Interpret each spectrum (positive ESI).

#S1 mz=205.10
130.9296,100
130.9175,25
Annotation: Reads as inorganic or metal-containing ion. A better scan would help confirm this. Retention 1.4 min.

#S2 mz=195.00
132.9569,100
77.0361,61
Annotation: Reads as inorganic or metal-containing ion. A better scan would help confirm this. Retention 1.4 min.

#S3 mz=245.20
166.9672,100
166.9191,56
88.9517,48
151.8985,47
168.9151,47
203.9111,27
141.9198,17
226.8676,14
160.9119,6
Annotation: Reads as inorganic or metal-containing ion. Retention 1.4 min.

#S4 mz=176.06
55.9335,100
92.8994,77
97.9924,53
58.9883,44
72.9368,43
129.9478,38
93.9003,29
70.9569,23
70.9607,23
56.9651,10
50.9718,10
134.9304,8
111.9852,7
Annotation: Reads as inorganic or metal-containing ion. A better scan would help confirm this. Retention 1.4 min.

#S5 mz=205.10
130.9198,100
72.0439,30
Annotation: Reads as inorganic or metal-containing ion. A better scan would help confirm this. Retention 1.5 min.

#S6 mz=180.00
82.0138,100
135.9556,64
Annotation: Reads as inorganic or metal-containing ion. A better scan would help confirm this. Retention 1.6 min.

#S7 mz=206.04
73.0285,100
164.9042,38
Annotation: Reads as inorganic or metal-containing ion. A better scan would help confirm this. Retention 1.7 min.

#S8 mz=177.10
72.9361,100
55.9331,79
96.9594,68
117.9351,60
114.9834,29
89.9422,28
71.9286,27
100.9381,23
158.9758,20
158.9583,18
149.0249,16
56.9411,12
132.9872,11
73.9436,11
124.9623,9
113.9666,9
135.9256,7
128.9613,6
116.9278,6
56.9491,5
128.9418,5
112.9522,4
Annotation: Reads as inorganic or metal-containing ion. Retention 1.7 min.

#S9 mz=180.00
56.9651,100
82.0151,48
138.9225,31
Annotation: Reads as inorganic or metal-containing ion. A better scan would help confirm this. Retention 1.7 min.

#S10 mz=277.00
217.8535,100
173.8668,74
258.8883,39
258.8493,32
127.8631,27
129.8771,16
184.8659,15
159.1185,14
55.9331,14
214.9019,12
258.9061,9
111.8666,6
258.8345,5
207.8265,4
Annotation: Reads as inorganic or metal-containing ion. Retention 1.7 min.

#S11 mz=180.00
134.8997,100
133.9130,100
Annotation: Reads as inorganic or metal-containing ion. A better scan would help confirm this. Retention 1.7 min.

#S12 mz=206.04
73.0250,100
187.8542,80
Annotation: Reads as inorganic or metal-containing ion. A better scan would help confirm this. Retention 1.8 min.

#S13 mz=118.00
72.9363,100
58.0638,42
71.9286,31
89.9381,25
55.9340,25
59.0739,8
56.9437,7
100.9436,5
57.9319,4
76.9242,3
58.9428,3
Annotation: Reads as inorganic or metal-containing ion. Retention 1.8 min.

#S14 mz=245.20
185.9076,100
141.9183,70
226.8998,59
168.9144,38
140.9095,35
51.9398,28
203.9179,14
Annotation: Reads as inorganic or metal-containing ion. A better scan would help confirm this. Retention 1.8 min.

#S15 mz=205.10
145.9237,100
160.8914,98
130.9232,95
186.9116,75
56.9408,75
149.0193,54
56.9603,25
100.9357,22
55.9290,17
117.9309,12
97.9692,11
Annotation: Reads as inorganic or metal-containing ion. A better scan would help confirm this. Retention 1.8 min.

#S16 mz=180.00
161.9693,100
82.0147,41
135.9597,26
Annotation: Reads as inorganic or metal-containing ion. A better scan would help confirm this. Retention 1.8 min.

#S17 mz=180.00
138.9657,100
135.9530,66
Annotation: Reads as inorganic or metal-containing ion. A better scan would help confirm this. Retention 1.9 min.

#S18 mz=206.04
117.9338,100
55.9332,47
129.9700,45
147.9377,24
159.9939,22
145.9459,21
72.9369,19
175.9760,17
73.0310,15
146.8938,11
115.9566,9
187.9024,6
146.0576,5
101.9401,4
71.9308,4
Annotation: Reads as inorganic or metal-containing ion. A better scan would help confirm this. Retention 1.9 min.

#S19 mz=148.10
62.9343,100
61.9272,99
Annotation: Reads as inorganic or metal-containing ion. A better scan would help confirm this. Retention 1.9 min.

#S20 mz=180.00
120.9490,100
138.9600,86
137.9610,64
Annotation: Reads as inorganic or metal-containing ion. A better scan would help confirm this. Retention 1.9 min.

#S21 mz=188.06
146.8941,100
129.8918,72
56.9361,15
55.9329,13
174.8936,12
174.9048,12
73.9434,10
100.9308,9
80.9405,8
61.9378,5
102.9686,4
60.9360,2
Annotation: Reads as inorganic or metal-containing ion. Retention 1.9 min.

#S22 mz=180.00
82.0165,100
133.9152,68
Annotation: Reads as inorganic or metal-containing ion. A better scan would help confirm this. Retention 1.9 min.

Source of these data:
MS platform: ABI Sciex 5600 TripleTOF
Run type: standard
This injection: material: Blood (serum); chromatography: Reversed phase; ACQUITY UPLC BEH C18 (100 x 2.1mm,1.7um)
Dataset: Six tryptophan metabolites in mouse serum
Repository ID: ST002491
